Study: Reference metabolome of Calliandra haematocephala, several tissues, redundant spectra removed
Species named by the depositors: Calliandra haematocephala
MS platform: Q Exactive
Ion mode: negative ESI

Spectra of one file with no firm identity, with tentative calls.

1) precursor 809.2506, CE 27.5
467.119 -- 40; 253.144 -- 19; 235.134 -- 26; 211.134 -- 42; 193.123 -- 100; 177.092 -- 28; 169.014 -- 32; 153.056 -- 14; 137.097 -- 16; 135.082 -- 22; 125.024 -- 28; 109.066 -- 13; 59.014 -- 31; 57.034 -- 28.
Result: Ion formula probably C37H45O20-.

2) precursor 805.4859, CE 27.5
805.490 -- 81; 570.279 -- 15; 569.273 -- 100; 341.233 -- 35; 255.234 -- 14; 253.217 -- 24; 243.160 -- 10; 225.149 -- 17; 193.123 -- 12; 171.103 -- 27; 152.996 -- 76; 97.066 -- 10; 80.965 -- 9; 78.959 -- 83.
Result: Probably PI 32:2, C41H75O13P, as [M-H]-.

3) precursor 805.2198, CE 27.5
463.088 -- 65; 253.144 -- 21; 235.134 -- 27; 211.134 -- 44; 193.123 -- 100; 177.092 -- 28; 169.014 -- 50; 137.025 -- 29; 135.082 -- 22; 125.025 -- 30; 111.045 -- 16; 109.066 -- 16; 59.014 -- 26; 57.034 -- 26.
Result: Ion formula probably C37H41O20-.

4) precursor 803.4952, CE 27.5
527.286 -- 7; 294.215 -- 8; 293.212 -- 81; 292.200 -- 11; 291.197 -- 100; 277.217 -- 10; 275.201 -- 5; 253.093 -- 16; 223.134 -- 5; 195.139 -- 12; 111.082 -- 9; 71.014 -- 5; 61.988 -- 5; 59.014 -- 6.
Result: Ion formula probably C45H71O12-.

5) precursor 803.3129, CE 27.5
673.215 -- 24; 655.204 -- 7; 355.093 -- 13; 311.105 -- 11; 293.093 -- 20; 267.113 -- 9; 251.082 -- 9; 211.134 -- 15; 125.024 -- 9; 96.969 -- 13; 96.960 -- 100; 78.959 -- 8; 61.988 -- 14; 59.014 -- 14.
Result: By mass alone: 125.024 C6H5O3-, 59.014 C2H3O2-.

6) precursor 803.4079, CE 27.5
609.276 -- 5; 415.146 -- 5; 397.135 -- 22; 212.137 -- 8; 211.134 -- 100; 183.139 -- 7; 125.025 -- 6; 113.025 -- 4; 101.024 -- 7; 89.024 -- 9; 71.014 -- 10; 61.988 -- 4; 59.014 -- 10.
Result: Peaks explained: 397.135 C15H25O12-, 211.134 C12H19O3-, 59.014 C2H3O2-. Ion C39H63O17-, likely [M-H]- of C39H64O17; structure open.

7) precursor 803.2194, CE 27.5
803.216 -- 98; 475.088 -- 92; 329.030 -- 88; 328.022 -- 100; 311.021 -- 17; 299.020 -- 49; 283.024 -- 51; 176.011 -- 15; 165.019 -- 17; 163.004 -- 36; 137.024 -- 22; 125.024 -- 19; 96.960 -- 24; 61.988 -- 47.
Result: By mass alone: 125.024 C6H5O3-.

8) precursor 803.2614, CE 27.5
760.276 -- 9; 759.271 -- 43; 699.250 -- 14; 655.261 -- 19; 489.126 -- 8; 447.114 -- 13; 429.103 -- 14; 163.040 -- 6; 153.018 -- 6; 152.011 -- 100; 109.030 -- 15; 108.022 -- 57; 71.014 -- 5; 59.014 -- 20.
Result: Ion formula probably C35H47O21-.
